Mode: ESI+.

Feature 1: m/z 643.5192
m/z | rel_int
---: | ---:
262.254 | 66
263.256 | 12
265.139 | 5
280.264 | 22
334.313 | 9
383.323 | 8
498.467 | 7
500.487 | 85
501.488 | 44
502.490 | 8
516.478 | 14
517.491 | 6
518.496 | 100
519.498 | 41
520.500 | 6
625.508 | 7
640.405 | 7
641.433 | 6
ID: [M+H]+ of C36H71N2O5P; a weak lead is CCCCCCCCCC=CCCC=CC(O)C(COP(=O)(O)CCN)NC(=O)CCCCCCCCCCCCCCC or something close to it. Likely class: Sphingolipids. Confidence 0.51. RT 10.5 min.
Peak assignments: 625.508 = C36H70N2O4P+; 516.478 = C34H62NO2+; 498.467 = C34H60NO+; 280.264 = C18H34NO+
Chance of each structure for C36H71N2O5P [M+H]+: CCCCCCCCCC=CCCC=CC(O)C(COP(=O)(O)CCN)NC(=O)CCCCCCCCCCCCCCC (0.26); other (0.74)

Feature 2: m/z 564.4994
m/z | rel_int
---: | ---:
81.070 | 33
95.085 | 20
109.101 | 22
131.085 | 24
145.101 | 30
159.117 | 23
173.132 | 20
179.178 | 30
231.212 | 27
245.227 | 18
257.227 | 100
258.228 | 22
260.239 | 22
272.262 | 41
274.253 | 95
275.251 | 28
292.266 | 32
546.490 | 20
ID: C35H66NO4+; most likely C35H65NO4 as [M+H]+. No structure assigned. Confidence 0.84. RT 10.6 min.
Peak assignments: 546.490 = C35H64NO3+; 274.253 = C19H32N+; 257.227 = C19H29+; 245.227 = C18H29+; 179.178 = C13H23+; 173.132 = C13H17+; 159.117 = C12H15+; 145.101 = C11H13+; 131.085 = C10H11+; 109.101 = C8H13+; 95.085 = C7H11+; 81.070 = C6H9+

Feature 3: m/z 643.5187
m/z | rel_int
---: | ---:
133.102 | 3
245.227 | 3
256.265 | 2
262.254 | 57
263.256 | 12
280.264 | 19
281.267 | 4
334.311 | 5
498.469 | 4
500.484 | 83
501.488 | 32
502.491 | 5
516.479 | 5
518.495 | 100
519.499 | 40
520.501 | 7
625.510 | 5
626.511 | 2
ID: [M+H]+ of C36H71N2O5P; a weak lead is CCCCCCCCCC=CCCC=CC(O)C(COP(=O)(O)CCN)NC(=O)CCCCCCCCCCCCCCC or something close to it. Likely class: Sphingolipids. Confidence 0.51. RT 10.0 min.
Peak assignments: 516.479 = C34H62NO2+; 500.484 = C34H62NO+; 334.311 = C22H40NO+; 280.264 = C18H34NO+; 262.254 = C18H32N+
Chance of each structure for C36H71N2O5P [M+H]+: CCCCCCCCCC=CCCC=CC(O)C(COP(=O)(O)CCN)NC(=O)CCCCCCCCCCCCCCC (0.26); other (0.74)

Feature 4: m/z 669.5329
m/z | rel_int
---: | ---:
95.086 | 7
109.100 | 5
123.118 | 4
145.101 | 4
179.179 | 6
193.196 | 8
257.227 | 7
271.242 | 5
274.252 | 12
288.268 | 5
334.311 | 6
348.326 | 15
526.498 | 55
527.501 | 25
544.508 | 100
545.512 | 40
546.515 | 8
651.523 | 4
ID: Ranked ion formulas (unconfirmed): C38H74N2O5P+ (94% of fragment height). Fragments with one fitting formula: 95.086 C7H11+. RT 13.2 min.

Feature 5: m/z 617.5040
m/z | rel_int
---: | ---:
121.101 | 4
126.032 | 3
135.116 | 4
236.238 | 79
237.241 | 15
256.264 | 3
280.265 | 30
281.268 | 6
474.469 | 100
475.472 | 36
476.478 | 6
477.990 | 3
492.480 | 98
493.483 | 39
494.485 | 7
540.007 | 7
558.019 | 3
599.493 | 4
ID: C34H70N2O5P+; most likely C34H69N2O5P as [M+H]+. No structure assigned. RT 9.5 min.

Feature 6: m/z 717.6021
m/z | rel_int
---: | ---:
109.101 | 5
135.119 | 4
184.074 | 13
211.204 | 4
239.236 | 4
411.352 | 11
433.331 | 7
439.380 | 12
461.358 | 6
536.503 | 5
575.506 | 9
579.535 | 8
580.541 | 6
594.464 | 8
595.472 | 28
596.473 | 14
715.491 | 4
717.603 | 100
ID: Fragments with one fitting formula: 109.101 C8H13+. RT 10.1 min.

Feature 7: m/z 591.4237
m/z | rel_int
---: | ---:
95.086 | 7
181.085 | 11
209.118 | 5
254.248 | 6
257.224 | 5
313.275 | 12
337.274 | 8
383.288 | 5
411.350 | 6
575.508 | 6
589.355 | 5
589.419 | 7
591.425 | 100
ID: Tentative composition C33H60NaO7+. A better scan would help confirm this. RT 10.6 min.

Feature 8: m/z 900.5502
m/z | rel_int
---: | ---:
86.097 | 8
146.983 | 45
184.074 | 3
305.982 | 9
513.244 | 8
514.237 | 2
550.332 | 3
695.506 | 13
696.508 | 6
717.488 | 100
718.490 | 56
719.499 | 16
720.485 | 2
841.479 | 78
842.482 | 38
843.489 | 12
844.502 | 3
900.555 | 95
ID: Probably PC 44:12, C52H80NO8P, as [M+Na]+. Confidence 0.85. RT 10.3 min.
Peak assignments: 900.555 = C52H80NNaO8P+ (precursor); 843.489 = C49H73NaO8P+; 841.479 = C49H71NaO8P+; 717.488 = C49H65O4+; 86.097 = C5H12N+

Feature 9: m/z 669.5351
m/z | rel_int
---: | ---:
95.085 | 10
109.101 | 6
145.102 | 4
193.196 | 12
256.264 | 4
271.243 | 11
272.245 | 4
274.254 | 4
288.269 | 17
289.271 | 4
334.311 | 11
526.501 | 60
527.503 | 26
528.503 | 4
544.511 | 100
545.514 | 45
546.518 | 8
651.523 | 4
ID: Fragments with one fitting formula: 109.101 C8H13+, 95.085 C7H11+. RT 10.3 min.

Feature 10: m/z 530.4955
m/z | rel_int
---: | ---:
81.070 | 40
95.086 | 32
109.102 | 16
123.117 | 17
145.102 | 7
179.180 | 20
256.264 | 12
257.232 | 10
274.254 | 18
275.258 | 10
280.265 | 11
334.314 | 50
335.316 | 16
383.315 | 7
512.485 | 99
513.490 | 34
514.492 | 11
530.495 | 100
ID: Fragments with one fitting formula: 123.117 C9H15+, 109.102 C8H13+, 95.086 C7H11+, 81.070 C6H9+. RT 9.8 min.

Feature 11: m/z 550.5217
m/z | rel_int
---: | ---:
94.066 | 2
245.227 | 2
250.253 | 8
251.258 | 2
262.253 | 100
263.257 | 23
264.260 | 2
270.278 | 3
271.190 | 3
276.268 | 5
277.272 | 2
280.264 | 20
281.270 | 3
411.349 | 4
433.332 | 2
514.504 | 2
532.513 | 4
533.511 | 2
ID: Tentatively the lipid Cer 35:2;O2 (C35H67NO3, [M+H]+). Confidence 0.63. RT 11.3 min.
Peak assignments: 280.264 = C18H34NO+; 276.268 = C19H34N+; 262.253 = C18H32N+; 250.253 = C17H32N+

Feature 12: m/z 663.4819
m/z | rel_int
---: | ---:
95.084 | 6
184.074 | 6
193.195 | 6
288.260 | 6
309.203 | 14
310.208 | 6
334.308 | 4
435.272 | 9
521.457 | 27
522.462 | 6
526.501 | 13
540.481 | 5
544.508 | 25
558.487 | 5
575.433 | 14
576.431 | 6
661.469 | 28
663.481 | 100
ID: Tentative composition C39H67O8+. A better scan would help confirm this. RT 10.3 min.

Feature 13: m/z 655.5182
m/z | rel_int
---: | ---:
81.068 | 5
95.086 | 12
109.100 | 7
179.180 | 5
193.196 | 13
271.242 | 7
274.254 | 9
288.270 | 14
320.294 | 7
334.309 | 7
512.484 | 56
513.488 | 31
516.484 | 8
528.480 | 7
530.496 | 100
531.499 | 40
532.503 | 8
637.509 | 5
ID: Fragments with one fitting formula: 109.100 C8H13+, 95.086 C7H11+. RT 9.7 min.

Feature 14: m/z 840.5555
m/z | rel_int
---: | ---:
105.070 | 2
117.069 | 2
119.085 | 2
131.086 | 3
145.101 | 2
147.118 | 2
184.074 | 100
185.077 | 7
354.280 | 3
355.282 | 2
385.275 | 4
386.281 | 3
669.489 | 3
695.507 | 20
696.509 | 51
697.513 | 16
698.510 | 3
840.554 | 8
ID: Tentative composition C49H79NO8P+. Confidence 0.66. RT 10.0 min.
Peak assignments: 840.554 = C49H79NO8P+ (precursor); 696.509 = C43H71NO4P+; 184.074 = C5H15NO4P+

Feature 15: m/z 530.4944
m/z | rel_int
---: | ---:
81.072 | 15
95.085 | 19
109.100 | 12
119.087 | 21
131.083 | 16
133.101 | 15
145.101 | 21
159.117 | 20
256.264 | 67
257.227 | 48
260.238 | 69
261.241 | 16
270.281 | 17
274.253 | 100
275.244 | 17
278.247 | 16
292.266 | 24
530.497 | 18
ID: Tentatively the lipid Cer 35:3;O2 (C35H65NO3, [M+H-H2O]+). Confidence 0.57. RT 10.9 min.
Peak assignments: 530.497 = C35H64NO2+ (precursor); 278.247 = C18H32NO+; 274.253 = C19H32N+; 260.238 = C18H30N+; 257.227 = C19H29+; 256.264 = C16H34NO+; 159.117 = C12H15+; 145.101 = C11H13+; 133.101 = C10H13+; 109.100 = C8H13+; 95.085 = C7H11+

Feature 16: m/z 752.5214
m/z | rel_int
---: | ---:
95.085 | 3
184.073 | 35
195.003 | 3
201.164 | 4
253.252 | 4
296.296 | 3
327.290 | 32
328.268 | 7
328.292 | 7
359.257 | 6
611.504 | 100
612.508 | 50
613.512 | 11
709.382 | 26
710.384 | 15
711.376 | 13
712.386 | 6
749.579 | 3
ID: Tentative composition C42H75NO8P+. Likely class: Glycerophospholipids. Confidence 0.85. RT 13.1 min.
Peak assignments: 612.508 = C36H71NO4P+; 611.504 = C40H67O4+; 359.257 = C23H35O3+; 327.290 = C20H39O3+; 253.252 = C17H33O+; 184.073 = C5H15NO4P+

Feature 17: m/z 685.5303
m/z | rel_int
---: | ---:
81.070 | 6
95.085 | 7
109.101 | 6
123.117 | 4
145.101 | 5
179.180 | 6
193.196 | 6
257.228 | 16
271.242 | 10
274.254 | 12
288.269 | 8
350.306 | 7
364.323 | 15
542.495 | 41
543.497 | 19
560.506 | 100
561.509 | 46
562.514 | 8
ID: Fragments with one fitting formula: 145.101 C11H13+, 109.101 C8H13+, 95.085 C7H11+, 81.070 C6H9+. RT 9.9 min.

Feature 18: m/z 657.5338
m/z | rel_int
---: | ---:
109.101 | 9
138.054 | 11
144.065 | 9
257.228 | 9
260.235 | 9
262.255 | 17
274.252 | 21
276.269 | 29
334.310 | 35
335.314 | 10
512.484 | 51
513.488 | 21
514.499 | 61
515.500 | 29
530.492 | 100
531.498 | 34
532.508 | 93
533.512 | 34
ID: Ranked ion formulas (unconfirmed): C39H69N4O4+ (90% of fragment height). Fragments with one fitting formula: 144.065 C6H10NO3+, 109.101 C8H13+. RT 13.2 min.

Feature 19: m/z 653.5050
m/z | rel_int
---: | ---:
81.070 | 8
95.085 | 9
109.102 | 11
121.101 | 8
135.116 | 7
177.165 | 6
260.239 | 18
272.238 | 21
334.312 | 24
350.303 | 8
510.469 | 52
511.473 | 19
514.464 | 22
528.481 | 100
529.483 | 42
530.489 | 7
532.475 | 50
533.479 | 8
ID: Fragments with one fitting formula: 135.116 C10H15+, 121.101 C9H13+, 109.102 C8H13+, 95.085 C7H11+, 81.070 C6H9+. RT 9.3 min.

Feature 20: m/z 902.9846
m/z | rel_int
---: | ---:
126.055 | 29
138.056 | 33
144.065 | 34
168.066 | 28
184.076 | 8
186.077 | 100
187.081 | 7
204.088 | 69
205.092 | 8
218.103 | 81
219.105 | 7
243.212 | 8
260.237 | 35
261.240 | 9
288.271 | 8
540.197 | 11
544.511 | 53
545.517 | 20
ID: Fragments with one fitting formula: 168.066 C8H10NO3+, 144.065 C6H10NO3+. RT 9.3 min.

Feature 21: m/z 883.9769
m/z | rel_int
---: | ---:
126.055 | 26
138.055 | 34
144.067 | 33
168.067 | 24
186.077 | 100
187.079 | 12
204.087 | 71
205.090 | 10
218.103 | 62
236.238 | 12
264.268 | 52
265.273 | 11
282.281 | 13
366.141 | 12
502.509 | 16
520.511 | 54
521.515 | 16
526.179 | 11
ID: Fragments with one fitting formula: 138.055 C7H8NO2+, 126.055 C6H8NO2+. RT 9.3 min.

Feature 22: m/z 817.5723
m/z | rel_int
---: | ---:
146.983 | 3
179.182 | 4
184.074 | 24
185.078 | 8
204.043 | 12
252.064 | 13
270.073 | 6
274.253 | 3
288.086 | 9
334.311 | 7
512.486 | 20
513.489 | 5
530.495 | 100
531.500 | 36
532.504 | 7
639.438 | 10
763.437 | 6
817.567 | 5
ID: Tentative composition C43H82N2O10P+. RT 9.4 min.
Peak assignments: 817.567 = C43H82N2O10P+ (precursor); 639.438 = C36H64O7P+; 334.311 = C22H40NO+; 288.086 = C15H14NO5+; 270.073 = C8H17NO7P+; 184.074 = C5H15NO4P+

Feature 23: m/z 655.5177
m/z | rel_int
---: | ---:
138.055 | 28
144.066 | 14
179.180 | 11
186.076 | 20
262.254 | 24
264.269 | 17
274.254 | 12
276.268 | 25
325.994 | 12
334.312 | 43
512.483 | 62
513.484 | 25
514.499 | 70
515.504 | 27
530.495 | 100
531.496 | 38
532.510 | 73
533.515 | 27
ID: No confident match or formula. RT 13.2 min.

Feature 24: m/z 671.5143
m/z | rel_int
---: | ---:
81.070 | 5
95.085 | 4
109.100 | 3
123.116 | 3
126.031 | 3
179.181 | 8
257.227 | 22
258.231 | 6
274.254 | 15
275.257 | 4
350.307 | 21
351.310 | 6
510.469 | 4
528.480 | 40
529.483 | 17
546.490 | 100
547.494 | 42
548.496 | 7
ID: Ranked ion formulas (unconfirmed): C37H72N2O6P+ (96% of fragment height). Fragments with one fitting formula: 81.070 C6H9+. RT 9.5 min.

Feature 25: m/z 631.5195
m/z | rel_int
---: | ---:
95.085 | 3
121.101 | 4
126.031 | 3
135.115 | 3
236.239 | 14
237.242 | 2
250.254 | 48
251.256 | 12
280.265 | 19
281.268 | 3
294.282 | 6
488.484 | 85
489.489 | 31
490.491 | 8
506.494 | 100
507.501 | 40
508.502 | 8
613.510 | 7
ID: Ranked ion formulas (unconfirmed): C42H67N2O2+ (64% of fragment height). RT 10.0 min.

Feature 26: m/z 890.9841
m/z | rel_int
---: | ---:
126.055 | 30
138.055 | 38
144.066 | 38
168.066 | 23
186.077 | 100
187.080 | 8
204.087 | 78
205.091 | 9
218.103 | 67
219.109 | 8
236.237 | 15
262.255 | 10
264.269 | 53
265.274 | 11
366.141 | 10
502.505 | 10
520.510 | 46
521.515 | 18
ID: Fragments with one fitting formula: 168.066 C8H10NO3+, 144.066 C6H10NO3+, 138.055 C7H8NO2+. RT 9.3 min.

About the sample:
Source given for the study: food metagenome
Acquired on: maXis
Study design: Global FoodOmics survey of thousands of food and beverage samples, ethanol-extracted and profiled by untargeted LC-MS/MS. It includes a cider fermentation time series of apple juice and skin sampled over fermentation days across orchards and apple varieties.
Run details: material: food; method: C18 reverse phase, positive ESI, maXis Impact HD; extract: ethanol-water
Dataset: GFOP - Food - Plate1-26;28
